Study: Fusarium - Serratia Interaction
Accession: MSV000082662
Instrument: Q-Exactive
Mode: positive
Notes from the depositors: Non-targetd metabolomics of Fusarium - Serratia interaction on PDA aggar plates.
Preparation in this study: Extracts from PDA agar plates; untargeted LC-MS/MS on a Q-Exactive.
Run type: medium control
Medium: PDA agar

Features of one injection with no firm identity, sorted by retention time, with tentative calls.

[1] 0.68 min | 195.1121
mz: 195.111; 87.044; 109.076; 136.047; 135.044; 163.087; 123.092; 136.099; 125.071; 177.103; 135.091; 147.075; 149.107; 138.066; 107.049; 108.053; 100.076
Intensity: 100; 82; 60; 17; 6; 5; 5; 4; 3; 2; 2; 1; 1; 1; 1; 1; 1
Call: Formula candidates: C10H15N2O2+ 0.76. The first would be C10H14N2O2 as [M+H]+. Under C10H15N2O2+: peaks explained: 163.087 C9H11N2O+, 135.044 C8H7O2+, 123.092 C7H11N2+, 109.076 C6H9N2+, 87.044 C4H7O2+. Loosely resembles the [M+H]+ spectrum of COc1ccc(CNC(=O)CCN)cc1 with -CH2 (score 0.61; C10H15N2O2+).

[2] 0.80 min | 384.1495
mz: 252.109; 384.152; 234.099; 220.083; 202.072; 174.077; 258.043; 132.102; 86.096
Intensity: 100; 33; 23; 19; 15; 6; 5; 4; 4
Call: C15H22N5O7+; most likely C15H21N5O7 as [M+H]+. No structure assigned. Confidence 0.84.
Peak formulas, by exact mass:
- 174.077 C8H8N5+
- 202.072 C9H8N5O+ (C6H14O6 lost)
- 220.083 C9H10N5O2+ (C6H12O5 lost)
- 234.099 C10H12N5O2+ (C5H10O5 lost)
- 252.109 C10H14N5O3+ (C5H8O4 lost)
- 384.152 C15H22N5O7+ (precursor)
Possible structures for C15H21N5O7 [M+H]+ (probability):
- COC(=O)CC(O)CNc1ncnc2c1ncn2C1OC(CO)C(O)C1O (in silico): 0.15
- other: 0.85

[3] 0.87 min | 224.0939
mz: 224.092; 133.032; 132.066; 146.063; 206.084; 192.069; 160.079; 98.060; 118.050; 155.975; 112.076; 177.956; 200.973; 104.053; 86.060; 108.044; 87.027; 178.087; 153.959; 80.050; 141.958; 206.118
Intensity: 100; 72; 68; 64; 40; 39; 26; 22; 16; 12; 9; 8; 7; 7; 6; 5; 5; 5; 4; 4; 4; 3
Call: C11H14NO4+; most likely C11H13NO4 as [M+H]+. No structure assigned.

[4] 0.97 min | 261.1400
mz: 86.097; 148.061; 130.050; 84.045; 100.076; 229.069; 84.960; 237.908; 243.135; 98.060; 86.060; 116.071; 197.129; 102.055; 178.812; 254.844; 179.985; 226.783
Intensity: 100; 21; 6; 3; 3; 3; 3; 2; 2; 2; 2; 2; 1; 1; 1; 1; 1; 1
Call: Small ions: 86.097 C5H12N+. Often a marker: 86.097 (leucine or isoleucine immonium); isomers are possible. Formula candidates: C18H17N2+ 0.08.

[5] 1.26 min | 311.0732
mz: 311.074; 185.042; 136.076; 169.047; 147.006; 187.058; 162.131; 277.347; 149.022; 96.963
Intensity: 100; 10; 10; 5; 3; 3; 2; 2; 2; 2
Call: Ion formula probably C12H16NaO8+. Confidence 0.50.
Peak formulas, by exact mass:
- 147.006 C6H4NaO3+ (C6H12O5 lost)
- 149.022 C6H6NaO3+ (C6H10O5 lost)
- 169.047 C6H10NaO4+ (C6H6O4 lost)
- 185.042 C6H10NaO5+ (C6H6O3 lost)
- 187.058 C6H12NaO5+ (C6H4O3 lost)
- 311.074 C12H16NaO8+ (precursor)

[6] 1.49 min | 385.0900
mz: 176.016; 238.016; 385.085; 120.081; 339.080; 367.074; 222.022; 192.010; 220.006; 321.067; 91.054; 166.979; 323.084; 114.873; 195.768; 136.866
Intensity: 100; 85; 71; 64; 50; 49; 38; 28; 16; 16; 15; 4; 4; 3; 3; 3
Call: Small ions: 120.081 C8H10N+, 91.054 C7H7+. Often a marker: 120.081 (phenylalanine immonium); isomers are possible.

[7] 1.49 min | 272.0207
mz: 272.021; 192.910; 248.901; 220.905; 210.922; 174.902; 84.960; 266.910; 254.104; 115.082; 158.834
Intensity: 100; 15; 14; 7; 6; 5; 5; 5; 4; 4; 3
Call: Likely inorganic or metal-containing ion. Confidence 0.80.

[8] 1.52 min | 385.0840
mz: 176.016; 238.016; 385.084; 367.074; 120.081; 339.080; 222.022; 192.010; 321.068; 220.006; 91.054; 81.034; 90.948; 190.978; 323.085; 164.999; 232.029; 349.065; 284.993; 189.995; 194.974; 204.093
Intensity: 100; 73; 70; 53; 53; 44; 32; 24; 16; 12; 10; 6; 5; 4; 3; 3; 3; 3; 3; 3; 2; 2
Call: Precursor loses H2O to 367.074, CH2O2 to 339.080, CH2O2 + H2O to 321.068. Small ions: 120.081 C8H10N+, 91.054 C7H7+, 81.034 C5H5O+. Often a marker: 120.081 (phenylalanine immonium); isomers are possible. Formula candidates: C19H17N2O5S+ 0.16.

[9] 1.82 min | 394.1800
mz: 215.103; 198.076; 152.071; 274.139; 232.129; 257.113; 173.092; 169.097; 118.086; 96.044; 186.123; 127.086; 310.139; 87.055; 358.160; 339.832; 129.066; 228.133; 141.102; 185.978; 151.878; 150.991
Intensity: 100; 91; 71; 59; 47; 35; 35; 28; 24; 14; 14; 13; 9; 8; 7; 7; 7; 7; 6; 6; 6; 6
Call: Ion formula probably C15H28N3O9+. Confidence 0.51.
Peak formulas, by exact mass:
- 87.055 C3H7N2O+
- 96.044 C5H6NO+
- 118.086 C5H12NO2+
- 127.086 C6H11N2O+
- 129.066 C5H9N2O2+
- 141.102 C7H13N2O+
- 152.071 C8H10NO2+
- 169.097 C8H13N2O2+
- 173.092 C7H13N2O3+
- 185.978 C4N3O6+
- 186.123 C8H16N3O2+
- 198.076 C9H12NO4+ (C6H16N2O5 lost)
- 215.103 C9H15N2O4+ (C6H13NO5 lost)
- 228.133 C10H18N3O3+ (C5H10O6 lost)
- 232.129 C9H18N3O4+ (C6H10O5 lost)
- 257.113 C11H17N2O5+ (C4H11NO4 lost)
- 274.139 C11H20N3O5+ (C4H8O4 lost)
- 310.139 C14H20N3O5+ (CH8O4 lost)
- 358.160 C15H24N3O7+ (2 H2O lost)

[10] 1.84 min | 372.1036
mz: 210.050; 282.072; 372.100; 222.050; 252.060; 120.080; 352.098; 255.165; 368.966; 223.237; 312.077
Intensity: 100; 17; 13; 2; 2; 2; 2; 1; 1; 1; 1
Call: Precursor loses C6H10O5 to 210.050. Formula candidates: C14H18N3O9+ 0.75. The first would be C14H17N3O9 as [M+H]+. Under C14H18N3O9+: main product ions: 282.072 C11H12N3O6+, 210.050 C8H8N3O4+.

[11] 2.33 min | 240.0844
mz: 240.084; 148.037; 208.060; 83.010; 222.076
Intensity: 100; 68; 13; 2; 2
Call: Ion formula probably C9H15NNaO5+. This ion alone may not settle the call. Confidence 0.68.
Peak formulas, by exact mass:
- 148.037 C6H7NNaO2+ (C3H8O3 lost)
- 240.084 C9H15NNaO5+ (precursor)

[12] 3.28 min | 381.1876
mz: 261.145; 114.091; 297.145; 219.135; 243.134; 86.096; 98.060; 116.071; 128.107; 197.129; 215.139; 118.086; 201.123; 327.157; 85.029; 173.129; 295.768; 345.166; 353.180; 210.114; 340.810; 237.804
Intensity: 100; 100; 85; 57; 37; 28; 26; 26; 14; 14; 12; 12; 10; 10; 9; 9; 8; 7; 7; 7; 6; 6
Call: C15H29N2O9+; most likely C15H28N2O9 as [M+H]+. No structure assigned. Confidence 0.74.
Peak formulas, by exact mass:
- 85.029 C4H5O2+
- 86.096 C5H12N+
- 98.060 C5H8NO+
- 114.091 C6H12NO+
- 116.071 C5H10NO2+
- 118.086 C5H12NO2+
- 128.107 C7H14NO+
- 173.129 C8H17N2O2+
- 197.129 C10H17N2O2+ (C5H12O7 lost)
- 201.123 C9H17N2O3+ (C6H12O6 lost)
- 215.139 C10H19N2O3+ (C5H10O6 lost)
- 219.135 C9H19N2O4+ (C6H10O5 lost)
- 243.134 C11H19N2O4+ (C4H10O5 lost)
- 261.145 C11H21N2O5+ (C4H8O4 lost)
- 297.145 C14H21N2O5+ (CH8O4 lost)
- 327.157 C15H23N2O6+ (3 H2O lost)
- 345.166 C15H25N2O7+ (2 H2O lost)

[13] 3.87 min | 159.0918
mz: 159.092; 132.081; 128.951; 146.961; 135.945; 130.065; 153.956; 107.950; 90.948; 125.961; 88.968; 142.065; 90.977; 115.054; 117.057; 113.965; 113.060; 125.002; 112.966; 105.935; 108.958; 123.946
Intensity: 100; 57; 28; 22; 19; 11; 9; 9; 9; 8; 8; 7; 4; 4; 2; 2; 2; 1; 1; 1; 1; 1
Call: Ion formula C10H11N2+; adduct and structure open.

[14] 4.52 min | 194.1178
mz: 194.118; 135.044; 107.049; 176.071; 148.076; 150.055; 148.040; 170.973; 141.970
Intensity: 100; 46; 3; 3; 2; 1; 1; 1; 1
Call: [M]+ of C11H16NO2; a weak lead is (4-carboxyphenyl)methyl-trimethylazanium, C[N+](C)(C)Cc1ccc(C(=O)O)cc1 or something close to it. Confidence 0.52.
Peak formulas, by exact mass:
- 107.049 C7H7O+ (C4H9NO lost)
- 135.044 C8H7O2+ (C3H9N lost)
- 148.076 C9H10NO+ (C2H6O lost)
- 194.118 C11H16NO2+ (precursor)
Possible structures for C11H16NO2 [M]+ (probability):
- (4-carboxyphenyl)methyl-trimethylazanium, C[N+](C)(C)Cc1ccc(C(=O)O)cc1: 0.33
- (3-carboxyphenyl)methyl-trimethylazanium, C[N+](C)(C)Cc1cccc(C(=O)O)c1: 0.06
- other: 0.61

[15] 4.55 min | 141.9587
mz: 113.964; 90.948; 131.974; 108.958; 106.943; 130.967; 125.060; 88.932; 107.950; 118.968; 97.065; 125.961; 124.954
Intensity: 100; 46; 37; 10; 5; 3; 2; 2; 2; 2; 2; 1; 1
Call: Likely inorganic or metal-containing ion. Confidence 0.80.

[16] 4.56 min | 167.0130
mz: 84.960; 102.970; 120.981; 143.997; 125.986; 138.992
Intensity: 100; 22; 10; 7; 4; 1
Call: Likely inorganic or metal-containing ion. Confidence 0.80.

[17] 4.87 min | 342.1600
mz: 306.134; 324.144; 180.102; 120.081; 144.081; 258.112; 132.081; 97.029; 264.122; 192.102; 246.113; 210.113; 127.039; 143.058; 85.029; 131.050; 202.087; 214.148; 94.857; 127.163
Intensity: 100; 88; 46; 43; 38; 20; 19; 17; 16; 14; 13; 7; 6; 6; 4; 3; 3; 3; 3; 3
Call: Small ions: 144.081 C10H10N+, 132.081 C9H10N+, 127.039 C6H7O3+, 120.081 C8H10N+, 97.029 C5H5O2+. Often a marker: 120.081 (phenylalanine immonium); isomers are possible.

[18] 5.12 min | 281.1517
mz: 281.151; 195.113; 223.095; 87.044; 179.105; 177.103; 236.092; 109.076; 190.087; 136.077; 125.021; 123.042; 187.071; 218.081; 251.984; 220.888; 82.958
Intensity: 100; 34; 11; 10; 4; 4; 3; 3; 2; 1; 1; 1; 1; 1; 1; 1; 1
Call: Small ions: 109.076 C6H9N2+, 87.044 C4H7O2+.

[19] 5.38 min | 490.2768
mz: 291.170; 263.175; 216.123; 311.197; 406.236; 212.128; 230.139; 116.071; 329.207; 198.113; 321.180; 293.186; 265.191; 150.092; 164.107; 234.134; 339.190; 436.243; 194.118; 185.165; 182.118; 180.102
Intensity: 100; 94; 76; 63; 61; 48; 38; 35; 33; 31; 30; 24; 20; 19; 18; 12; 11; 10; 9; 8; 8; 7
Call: C22H40N3O9+; most likely C22H39N3O9 as [M+H]+. No structure assigned. Confidence 0.91.
Peak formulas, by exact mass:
- 116.071 C5H10NO2+
- 150.092 C9H12NO+
- 164.107 C10H14NO+
- 180.102 C10H14NO2+
- 182.118 C10H16NO2+
- 185.165 C10H21N2O+
- 194.118 C11H16NO2+
- 198.113 C10H16NO3+
- 212.128 C11H18NO3+
- 216.123 C10H18NO4+
- 230.139 C11H20NO4+
- 234.134 C10H20NO5+
- 263.175 C15H23N2O2+
- 265.191 C15H25N2O2+
- 293.186 C16H25N2O3+ (C6H15NO6 lost)
- 311.197 C16H27N2O4+ (C6H13NO5 lost)
- 329.207 C16H29N2O5+ (C6H11NO4 lost)
- 406.236 C21H32N3O5+ (CH8O4 lost)
- 436.243 C22H34N3O6+ (3 H2O lost)

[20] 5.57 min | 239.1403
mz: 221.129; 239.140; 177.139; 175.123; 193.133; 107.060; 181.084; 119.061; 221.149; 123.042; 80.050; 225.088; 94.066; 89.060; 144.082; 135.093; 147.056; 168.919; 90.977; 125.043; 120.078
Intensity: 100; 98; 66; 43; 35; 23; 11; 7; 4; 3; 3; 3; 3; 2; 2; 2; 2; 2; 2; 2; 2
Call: C12H19N2O3+; most likely C12H18N2O3 as [M+H]+. No structure assigned. Confidence 0.87.
Peak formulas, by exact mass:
- 107.060 C6H7N2+ (C6H12O3 lost)
- 119.061 C7H7N2+ (C5H12O3 lost)
- 175.123 C11H15N2+ (CH2O2 + H2O lost)
- 177.139 C11H17N2+ (CH2O3 lost)
- 193.133 C11H17N2O+ (CH2O2 lost)
- 221.129 C12H17N2O2+ (H2O lost)
- 239.140 C12H19N2O3+ (precursor)

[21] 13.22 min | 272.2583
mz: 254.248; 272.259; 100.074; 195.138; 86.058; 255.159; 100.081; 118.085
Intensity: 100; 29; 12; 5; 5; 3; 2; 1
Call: Precursor loses H2O to 254.248. Formula candidates: C16H34NO2+ 0.92. The first would be C16H33NO2 as [M+H]+.

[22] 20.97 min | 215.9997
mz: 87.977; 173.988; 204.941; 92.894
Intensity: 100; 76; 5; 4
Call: Likely inorganic or metal-containing ion. Confidence 0.65.

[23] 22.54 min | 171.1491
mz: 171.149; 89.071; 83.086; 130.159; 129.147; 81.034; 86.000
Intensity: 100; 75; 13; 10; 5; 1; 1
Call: C9H19N2O+; most likely C9H18N2O as [M+H]+. No structure assigned. Confidence 0.87.
Peak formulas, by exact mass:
- 83.086 C6H11+ (C3H8N2O lost)
- 89.071 C3H9N2O+ (C6H10 lost)
- 171.149 C9H19N2O+ (precursor)
